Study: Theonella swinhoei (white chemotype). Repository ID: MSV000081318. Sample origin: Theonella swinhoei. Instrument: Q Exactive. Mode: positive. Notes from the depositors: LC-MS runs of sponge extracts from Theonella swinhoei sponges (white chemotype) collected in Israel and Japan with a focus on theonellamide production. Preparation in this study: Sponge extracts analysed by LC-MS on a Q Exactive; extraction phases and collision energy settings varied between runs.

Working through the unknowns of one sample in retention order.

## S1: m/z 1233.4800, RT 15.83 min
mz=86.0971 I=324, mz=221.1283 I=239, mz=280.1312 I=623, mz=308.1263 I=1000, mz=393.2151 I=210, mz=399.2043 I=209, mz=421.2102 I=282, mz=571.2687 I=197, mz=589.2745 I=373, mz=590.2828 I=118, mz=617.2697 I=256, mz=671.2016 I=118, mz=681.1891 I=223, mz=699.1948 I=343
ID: Fragments with one fitting formula: 86.0971 C5H12N+. Possible markers: 86.0971 (leucine or isoleucine immonium). Formula: undetermined. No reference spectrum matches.

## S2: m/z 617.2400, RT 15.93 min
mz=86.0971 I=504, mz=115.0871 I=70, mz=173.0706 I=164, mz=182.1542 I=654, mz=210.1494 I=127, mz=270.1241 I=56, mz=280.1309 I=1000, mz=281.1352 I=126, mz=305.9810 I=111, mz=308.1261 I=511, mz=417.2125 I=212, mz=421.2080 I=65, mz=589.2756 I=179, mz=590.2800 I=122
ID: Fragments with one fitting formula: 115.0871 C5H11N2O+, 86.0971 C5H12N+. Possible markers: 86.0971 (leucine or isoleucine immonium). Formula: undetermined. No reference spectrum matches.

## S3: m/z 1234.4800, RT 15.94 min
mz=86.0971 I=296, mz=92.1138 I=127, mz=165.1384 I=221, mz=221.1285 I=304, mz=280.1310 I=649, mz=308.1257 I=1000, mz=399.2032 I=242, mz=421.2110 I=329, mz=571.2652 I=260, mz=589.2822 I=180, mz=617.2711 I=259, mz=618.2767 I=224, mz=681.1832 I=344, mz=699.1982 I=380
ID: Fragments with one fitting formula: 86.0971 C5H12N+. Possible markers: 86.0971 (leucine or isoleucine immonium). Formula: undetermined. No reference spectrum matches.

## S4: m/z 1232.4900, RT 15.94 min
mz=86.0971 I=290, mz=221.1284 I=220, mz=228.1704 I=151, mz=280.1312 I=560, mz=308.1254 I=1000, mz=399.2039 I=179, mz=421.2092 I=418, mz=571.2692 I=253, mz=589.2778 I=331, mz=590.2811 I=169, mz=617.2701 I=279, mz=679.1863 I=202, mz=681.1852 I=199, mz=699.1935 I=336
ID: Fragments with one fitting formula: 86.0971 C5H12N+. Possible markers: 86.0971 (leucine or isoleucine immonium). Formula: undetermined. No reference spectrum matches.

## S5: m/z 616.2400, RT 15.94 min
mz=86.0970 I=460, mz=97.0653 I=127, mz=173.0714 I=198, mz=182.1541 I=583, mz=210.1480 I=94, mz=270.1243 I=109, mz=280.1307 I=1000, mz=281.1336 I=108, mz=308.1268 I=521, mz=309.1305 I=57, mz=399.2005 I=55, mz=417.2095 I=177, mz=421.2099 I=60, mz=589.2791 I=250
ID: Fragments with one fitting formula: 97.0653 C6H9O+, 86.0970 C5H12N+. Possible markers: 86.0970 (leucine or isoleucine immonium). Formula: undetermined. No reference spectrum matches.

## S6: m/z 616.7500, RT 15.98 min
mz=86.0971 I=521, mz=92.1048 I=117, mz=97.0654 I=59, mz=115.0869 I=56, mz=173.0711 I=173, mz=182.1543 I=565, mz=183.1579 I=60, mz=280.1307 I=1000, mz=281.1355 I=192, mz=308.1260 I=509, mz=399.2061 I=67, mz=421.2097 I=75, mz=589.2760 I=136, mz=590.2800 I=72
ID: Fragments with one fitting formula: 115.0869 C5H11N2O+, 97.0654 C6H9O+, 86.0971 C5H12N+. Possible markers: 86.0971 (leucine or isoleucine immonium). Formula: undetermined. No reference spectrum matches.

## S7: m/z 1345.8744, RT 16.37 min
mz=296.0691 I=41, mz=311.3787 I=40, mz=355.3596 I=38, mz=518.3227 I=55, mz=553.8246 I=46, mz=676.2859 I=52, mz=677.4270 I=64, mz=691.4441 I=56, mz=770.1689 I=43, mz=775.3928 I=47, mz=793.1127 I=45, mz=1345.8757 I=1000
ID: Tentative composition C73H126NaO20+. This scan alone may not settle the call.

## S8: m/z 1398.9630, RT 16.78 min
mz=97.0657 I=332 assignment=C6H9O+, mz=105.0702 I=265 assignment=C8H9+, mz=107.0861 I=398 assignment=C8H11+, mz=123.0807 I=505 assignment=C8H11O+, mz=125.0965 I=317 assignment=C8H13O+, mz=145.1014 I=284 assignment=C11H13+, mz=147.1168 I=286 assignment=C11H15+, mz=155.1066 I=345 assignment=C9H15O2+, mz=183.1379 I=460 assignment=C11H19O2+, mz=191.1429 I=248 assignment=C13H19O+, mz=223.1693 I=1000 assignment=C14H23O2+, mz=263.2005 I=696 assignment=C17H27O2+, mz=267.2319 I=283 assignment=C17H31O2+, mz=289.2162 I=249 assignment=C19H29O2+
ID: Tentative composition C76H136NO21+. Another ion of the same compound would help confirm this. (p = 0.76)
